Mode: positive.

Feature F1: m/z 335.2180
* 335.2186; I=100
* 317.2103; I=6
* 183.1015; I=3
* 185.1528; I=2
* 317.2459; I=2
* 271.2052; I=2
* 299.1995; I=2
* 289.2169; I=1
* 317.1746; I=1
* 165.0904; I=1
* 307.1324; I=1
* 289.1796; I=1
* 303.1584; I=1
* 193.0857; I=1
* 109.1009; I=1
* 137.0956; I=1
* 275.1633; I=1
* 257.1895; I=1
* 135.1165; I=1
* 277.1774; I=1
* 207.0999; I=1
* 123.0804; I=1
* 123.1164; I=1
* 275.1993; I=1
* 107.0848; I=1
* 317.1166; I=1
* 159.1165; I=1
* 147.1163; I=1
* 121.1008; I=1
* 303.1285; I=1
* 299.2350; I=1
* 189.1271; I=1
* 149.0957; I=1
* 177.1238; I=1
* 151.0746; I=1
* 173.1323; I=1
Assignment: Best ion formula, uncertain: C18H32NaO4+. A better scan would help confirm this. Retention time: 8.6 min.

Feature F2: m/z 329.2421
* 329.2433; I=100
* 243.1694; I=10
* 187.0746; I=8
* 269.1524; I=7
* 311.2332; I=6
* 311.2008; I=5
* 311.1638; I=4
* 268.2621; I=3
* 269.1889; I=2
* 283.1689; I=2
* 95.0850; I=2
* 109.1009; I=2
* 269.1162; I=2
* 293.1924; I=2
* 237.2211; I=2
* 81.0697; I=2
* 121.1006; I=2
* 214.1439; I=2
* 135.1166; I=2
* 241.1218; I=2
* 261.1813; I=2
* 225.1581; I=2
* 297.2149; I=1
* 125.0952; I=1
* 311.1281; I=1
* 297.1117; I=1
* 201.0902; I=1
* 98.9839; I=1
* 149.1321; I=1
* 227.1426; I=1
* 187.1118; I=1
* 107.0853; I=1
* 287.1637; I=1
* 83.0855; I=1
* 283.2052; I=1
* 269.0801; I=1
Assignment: Composition C17H33N2O4+; not identified further. A better scan would help confirm this. Retention time: 8.7 min.

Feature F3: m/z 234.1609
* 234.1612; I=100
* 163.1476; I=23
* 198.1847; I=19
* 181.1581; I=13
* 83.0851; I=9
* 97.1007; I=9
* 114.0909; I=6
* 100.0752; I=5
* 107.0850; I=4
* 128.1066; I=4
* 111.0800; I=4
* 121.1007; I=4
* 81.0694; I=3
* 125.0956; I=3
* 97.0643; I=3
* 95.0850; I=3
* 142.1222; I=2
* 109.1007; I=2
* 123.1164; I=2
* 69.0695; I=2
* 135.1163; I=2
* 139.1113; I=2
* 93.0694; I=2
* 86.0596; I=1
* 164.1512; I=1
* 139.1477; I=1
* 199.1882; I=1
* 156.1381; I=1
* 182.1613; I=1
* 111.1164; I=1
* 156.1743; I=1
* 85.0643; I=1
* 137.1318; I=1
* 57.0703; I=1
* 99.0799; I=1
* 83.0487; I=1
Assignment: Best ion formula, uncertain: C12H25ClNO+. Retention time: 8.7 min.
Fragment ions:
- 234.1612 precursor
- 198.1847 C12H24NO+ (loss of HCl)
- 156.1381 C9H18NO+ (loss of C3H7Cl)
- 142.1222 C8H16NO+ (loss of C4H9Cl)
- 139.1477 C10H19+ (loss of C2H6ClNO)
- 128.1066 C7H14NO+
- 125.0956 C8H13O+
- 123.1164 C9H15+
- 121.1007 C9H13+
- 114.0909 C6H12NO+
- 111.0800 C7H11O+
- 109.1007 C8H13+
- 107.0850 C8H11+
- 100.0752 C5H10NO+
- 97.1007 C7H13+
- 97.0643 C6H9O+
- 95.0850 C7H11+
- 93.0694 C7H9+
- 86.0596 C4H8NO+
- 83.0851 C6H11+
- 81.0694 C6H9+
- 69.0695 C5H9+

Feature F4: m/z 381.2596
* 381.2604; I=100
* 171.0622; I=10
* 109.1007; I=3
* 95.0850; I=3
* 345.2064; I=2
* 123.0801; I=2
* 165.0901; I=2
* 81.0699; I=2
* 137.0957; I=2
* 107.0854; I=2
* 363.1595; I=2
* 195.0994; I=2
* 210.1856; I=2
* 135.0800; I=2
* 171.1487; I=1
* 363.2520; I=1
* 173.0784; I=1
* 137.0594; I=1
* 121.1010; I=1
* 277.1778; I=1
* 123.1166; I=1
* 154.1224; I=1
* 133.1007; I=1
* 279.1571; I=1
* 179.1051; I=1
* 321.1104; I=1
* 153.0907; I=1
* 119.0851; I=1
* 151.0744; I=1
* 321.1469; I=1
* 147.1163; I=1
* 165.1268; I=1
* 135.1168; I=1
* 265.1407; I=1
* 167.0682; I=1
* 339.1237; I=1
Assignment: Best ion formula, uncertain: C20H38NaO5+. A better scan would help confirm this. Retention time: 8.7 min.
Fragment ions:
- 381.2604 precursor
- 265.1407 C13H22NaO4+
- 179.1051 C11H15O2+
- 173.0784 C6H14NaO4+
- 171.0622 C6H12NaO4+
- 165.1268 C11H17O+
- 165.0901 C10H13O2+
- 153.0907 C9H13O2+
- 151.0744 C9H11O2+
- 147.1163 C11H15+
- 137.0957 C9H13O+
- 137.0594 C8H9O2+
- 135.1168 C10H15+
- 135.0800 C9H11O+
- 133.1007 C10H13+
- 123.1166 C9H15+
- 123.0801 C8H11O+
- 121.1010 C9H13+
- 119.0851 C9H11+
- 109.1007 C8H13+
- 107.0854 C8H11+
- 95.0850 C7H11+
- 81.0699 C6H9+

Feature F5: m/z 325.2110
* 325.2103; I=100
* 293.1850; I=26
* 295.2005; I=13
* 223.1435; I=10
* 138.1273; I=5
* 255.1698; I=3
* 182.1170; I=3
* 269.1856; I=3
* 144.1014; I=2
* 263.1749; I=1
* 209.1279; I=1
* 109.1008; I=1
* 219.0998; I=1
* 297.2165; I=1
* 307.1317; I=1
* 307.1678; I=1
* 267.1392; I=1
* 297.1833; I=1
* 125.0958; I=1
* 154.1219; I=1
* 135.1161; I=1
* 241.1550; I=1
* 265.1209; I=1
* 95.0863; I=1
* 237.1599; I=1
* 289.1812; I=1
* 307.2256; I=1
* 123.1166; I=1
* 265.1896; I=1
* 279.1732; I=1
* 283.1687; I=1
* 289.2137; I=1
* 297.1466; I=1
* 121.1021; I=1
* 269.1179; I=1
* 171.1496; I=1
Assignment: Ion C17H29N2O4+, likely [M+H]+ of C17H28N2O4; structure open. Retention time: 8.8 min.
Fragment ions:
- 325.2103 precursor
- 295.2005 C16H27N2O3+ (loss of CH2O)
- 293.1850 C16H25N2O3+ (loss of CH4O)
- 269.1856 C14H25N2O3+ (loss of C3H4O)
- 263.1749 C15H23N2O2+ (loss of C2H6O2)
- 255.1698 C13H23N2O3+ (loss of C4H6O)
- 223.1435 C12H19N2O2+
- 209.1279 C11H17N2O2+
- 182.1170 C10H16NO2+
- 144.1014 C7H14NO2+
- 138.1273 C9H16N+

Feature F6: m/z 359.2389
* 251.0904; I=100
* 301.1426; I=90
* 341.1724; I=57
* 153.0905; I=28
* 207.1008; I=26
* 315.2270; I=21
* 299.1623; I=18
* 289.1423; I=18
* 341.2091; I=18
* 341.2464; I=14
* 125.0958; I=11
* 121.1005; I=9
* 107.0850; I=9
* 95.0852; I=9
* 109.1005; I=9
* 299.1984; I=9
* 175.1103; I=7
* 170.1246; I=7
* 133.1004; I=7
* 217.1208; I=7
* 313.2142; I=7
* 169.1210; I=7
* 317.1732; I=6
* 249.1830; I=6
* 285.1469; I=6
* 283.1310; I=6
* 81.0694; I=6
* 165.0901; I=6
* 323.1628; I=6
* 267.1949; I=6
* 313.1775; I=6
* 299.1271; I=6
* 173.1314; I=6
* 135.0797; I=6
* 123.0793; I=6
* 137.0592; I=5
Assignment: Composition C17H36NaO6+; not identified further. Another ion of the same compound would help confirm this. Retention time: 8.9 min.

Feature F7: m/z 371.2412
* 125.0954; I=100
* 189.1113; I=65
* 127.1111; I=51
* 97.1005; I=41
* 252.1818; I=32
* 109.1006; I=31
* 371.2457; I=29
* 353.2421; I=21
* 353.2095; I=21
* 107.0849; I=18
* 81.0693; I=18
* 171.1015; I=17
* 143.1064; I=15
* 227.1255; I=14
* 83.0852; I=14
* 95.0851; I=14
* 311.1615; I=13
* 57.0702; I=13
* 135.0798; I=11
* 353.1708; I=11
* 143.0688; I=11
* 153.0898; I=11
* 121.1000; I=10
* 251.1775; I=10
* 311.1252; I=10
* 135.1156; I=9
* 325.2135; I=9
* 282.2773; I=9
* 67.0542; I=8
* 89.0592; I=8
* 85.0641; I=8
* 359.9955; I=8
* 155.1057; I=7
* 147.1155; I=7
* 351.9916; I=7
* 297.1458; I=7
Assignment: Ion C20H35O6+, likely [M+H]+ of C20H34O6; structure open. Retention time: 8.9 min.
Fragment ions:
- 251.1775 C19H23+
- 189.1113 C9H17O4+
- 171.1015 C9H15O3+
- 155.1057 C9H15O2+
- 153.0898 C9H13O2+
- 147.1155 C11H15+
- 143.1064 C8H15O2+
- 143.0688 C7H11O3+
- 135.1156 C10H15+
- 135.0798 C9H11O+
- 127.1111 C8H15O+
- 125.0954 C8H13O+
- 121.1000 C9H13+
- 109.1006 C8H13+
- 107.0849 C8H11+
- 97.1005 C7H13+
- 95.0851 C7H11+
- 89.0592 C4H9O2+
- 85.0641 C5H9O+
- 83.0852 C6H11+
- 81.0693 C6H9+
- 67.0542 C5H7+
- 57.0702 C4H9+

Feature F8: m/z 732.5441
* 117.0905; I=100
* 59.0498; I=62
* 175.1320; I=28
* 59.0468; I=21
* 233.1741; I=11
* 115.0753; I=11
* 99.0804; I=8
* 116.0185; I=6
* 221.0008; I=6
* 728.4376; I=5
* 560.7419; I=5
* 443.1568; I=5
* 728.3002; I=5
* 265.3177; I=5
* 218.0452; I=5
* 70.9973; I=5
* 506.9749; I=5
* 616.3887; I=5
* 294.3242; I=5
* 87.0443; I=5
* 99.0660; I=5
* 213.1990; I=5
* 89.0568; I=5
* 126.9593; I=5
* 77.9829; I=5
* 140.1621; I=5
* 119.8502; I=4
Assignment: Likely PPG (12), CC(O)COC(C)COC(C)COC(C)COC(C)COC(C)COC(C)COC(C)COC(C)COC(C)COC(C)COC(C)CO (C36H74O13, [M+NH4]+). Likely class: Organooxygen compounds. A better scan would help confirm this. Retention time: 9.1 min.
Candidates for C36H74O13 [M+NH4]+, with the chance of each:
- PPG (12), CC(O)COC(C)COC(C)COC(C)COC(C)COC(C)COC(C)COC(C)COC(C)COC(C)COC(C)COC(C)CO, p=0.78
- none of these, p=0.22
Fragment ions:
- 233.1741 C12H25O4+
- 175.1320 C9H19O3+
- 117.0905 C6H13O2+
- 115.0753 C6H11O2+
- 99.0804 C6H11O+
- 87.0443 C4H7O2+
- 59.0498 C3H7O+

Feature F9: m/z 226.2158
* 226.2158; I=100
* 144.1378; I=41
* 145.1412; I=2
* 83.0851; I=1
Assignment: Ion C14H28NO+, likely [M+H]+ of C14H27NO; structure open. Retention time: 9.1 min.
Fragment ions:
- 226.2158 precursor
- 144.1378 C8H18NO+ (loss of C6H10)

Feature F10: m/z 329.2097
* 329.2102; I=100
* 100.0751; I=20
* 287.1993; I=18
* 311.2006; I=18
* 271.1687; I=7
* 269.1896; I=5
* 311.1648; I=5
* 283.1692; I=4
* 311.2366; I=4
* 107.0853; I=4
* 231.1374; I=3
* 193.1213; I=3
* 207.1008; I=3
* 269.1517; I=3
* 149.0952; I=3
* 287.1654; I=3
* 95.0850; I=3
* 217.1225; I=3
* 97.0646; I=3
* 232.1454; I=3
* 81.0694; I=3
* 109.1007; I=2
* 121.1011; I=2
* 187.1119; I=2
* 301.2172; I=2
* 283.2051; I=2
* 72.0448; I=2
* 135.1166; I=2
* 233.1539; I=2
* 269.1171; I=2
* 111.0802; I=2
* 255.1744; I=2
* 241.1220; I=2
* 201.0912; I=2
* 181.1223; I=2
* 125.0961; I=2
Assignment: Composition C21H29O3+; not identified further. Retention time: 9.1 min.
Candidates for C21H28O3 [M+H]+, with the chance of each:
- CCCCCc1cc(O)c2c(c1)OC(C)(C)C1=C2CC(C)CC1=O, p=0.29
- CCCCCc1cc(O)c2c(c1)OC(C)(C)C1=C2C(=O)C(C)CC1, p=0.05
- CCCCCc1cc(O)c2c(c1)OC(C)(C)C1=C2CC(C)(C)C1=O, p=0.03
- none of these, p=0.63
Fragment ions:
- 329.2102 precursor
- 287.1993 C19H27O2+ (loss of C2H2O)
- 283.2051 C20H27O+ (loss of CH2O2)
- 271.1687 C18H23O2+ (loss of C3H6O)
- 269.1896 C19H25O+ (loss of C2H4O2)
- 269.1517 C18H21O2+ (loss of C3H8O)
- 241.1220 C16H17O2+ (loss of C5H12O)
- 232.1454 C15H20O2+•
- 231.1374 C15H19O2+ (loss of C6H10O)
- 207.1008 C12H15O3+
- 193.1213 C12H17O2+
- 181.1223 C11H17O2+
- 149.0952 C10H13O+
- 135.1166 C10H15+
- 125.0961 C8H13O+
- 121.1011 C9H13+
- 111.0802 C7H11O+
- 109.1007 C8H13+
- 107.0853 C8H11+
- 97.0646 C6H9O+
- 95.0850 C7H11+
- 81.0694 C6H9+

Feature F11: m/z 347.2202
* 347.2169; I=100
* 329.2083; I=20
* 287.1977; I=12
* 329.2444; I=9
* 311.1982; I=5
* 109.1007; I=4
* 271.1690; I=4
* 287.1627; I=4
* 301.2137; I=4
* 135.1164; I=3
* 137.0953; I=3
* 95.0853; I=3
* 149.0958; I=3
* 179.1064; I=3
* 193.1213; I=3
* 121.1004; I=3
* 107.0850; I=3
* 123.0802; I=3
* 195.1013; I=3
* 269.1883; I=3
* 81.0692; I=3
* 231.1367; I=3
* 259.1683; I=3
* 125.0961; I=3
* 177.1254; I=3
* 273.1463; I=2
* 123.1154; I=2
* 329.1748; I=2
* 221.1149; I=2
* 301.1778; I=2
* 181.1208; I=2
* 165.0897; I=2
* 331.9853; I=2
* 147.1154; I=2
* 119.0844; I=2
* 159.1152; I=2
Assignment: Precursor loses H2O to 329.2083, 2 H2O to 311.1982, CH2O2 to 301.2137, C2H6O to 301.1778. By mass alone: 149.0958 C10H13O+, 137.0953 C9H13O+, 135.1164 C10H15+, 125.0961 C8H13O+, 123.0802 C8H11O+, 121.1004 C9H13+, 109.1007 C8H13+, 107.0850 C8H11+, 95.0853 C7H11+, 81.0692 C6H9+. Retention time: 9.1 min.

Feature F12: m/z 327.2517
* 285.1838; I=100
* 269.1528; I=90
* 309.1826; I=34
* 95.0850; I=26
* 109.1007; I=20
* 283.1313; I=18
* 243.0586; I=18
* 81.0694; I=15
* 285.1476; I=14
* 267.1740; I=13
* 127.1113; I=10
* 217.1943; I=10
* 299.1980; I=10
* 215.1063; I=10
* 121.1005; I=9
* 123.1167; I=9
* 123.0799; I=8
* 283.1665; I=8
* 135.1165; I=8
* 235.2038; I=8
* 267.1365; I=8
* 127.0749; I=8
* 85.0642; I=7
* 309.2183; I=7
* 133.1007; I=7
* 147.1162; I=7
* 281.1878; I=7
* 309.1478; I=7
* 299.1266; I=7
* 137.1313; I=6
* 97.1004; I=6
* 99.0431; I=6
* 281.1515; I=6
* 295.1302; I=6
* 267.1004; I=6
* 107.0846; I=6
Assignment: Best ion formula, uncertain: C19H35O4+. Retention time: 9.1 min.

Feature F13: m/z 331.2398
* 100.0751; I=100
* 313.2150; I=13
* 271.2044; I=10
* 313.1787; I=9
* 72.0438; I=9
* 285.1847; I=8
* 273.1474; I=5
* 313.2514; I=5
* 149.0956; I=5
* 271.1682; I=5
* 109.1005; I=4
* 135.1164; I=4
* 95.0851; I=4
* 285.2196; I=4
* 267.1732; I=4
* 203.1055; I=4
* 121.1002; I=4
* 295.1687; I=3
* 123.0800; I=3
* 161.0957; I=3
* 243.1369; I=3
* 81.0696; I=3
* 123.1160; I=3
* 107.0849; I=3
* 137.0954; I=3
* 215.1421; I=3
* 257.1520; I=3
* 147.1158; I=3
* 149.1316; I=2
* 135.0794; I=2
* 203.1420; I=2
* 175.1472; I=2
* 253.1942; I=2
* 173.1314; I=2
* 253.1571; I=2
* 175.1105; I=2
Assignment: By mass alone: 100.0751 C5H10NO+, 72.0438 C3H6NO+. Retention time: 9.2 min.

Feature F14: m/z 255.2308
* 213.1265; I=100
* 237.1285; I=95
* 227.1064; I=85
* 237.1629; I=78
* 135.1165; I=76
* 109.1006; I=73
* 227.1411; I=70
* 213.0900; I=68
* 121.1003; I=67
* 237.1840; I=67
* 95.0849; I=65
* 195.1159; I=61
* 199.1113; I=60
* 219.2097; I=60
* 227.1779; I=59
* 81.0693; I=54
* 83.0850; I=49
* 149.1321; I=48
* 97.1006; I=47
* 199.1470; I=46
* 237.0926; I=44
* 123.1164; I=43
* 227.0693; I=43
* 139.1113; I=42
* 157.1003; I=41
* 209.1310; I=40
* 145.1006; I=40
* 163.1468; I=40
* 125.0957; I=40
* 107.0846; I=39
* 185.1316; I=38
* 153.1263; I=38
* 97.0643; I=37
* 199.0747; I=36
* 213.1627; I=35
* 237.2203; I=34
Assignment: Best ion formula, uncertain: C16H31O2+. Retention time: 9.2 min.

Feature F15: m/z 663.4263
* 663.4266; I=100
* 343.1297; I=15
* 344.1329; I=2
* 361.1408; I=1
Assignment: Best ion formula, uncertain: C32H64NaO12+. Another ion of the same compound would help confirm this. Retention time: 9.2 min.

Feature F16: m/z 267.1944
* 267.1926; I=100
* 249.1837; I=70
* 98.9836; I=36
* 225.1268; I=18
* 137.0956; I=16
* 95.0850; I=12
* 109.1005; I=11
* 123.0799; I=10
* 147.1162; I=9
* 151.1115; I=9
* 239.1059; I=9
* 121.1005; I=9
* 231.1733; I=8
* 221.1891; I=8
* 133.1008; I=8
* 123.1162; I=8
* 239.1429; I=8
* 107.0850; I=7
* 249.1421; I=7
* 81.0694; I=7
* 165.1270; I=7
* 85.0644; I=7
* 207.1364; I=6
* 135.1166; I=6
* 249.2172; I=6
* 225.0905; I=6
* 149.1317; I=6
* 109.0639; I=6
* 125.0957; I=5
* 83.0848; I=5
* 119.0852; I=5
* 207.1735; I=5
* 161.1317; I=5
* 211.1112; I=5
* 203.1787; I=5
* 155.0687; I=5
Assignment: Precursor loses H2O to 249.1837, 2 H2O to 231.1733, CH2O2 to 221.1891. By mass alone: 165.1270 C11H17O+, 161.1317 C12H17+, 151.1115 C10H15O+, 149.1317 C11H17+, 147.1162 C11H15+, 137.0956 C9H13O+, 135.1166 C10H15+, 133.1008 C10H13+, 125.0957 C8H13O+, 123.1162 C9H15+, 123.0799 C8H11O+, 121.1005 C9H13+, 119.0852 C9H11+, 109.1005 C8H13+, 109.0639 C7H9O+, 107.0850 C8H11+, 95.0850 C7H11+, 85.0644 C5H9O+, 83.0848 C6H11+, 81.0694 C6H9+. Retention time: 9.2 min.

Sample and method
Source given for the study: environmental samples
Mass spectrometer: LTQ Orbitrap Elite
Study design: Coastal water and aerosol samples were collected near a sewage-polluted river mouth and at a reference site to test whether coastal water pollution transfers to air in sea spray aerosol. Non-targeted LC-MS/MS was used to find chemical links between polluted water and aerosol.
Sample metadata: material: sea spray aerosol on filter
Data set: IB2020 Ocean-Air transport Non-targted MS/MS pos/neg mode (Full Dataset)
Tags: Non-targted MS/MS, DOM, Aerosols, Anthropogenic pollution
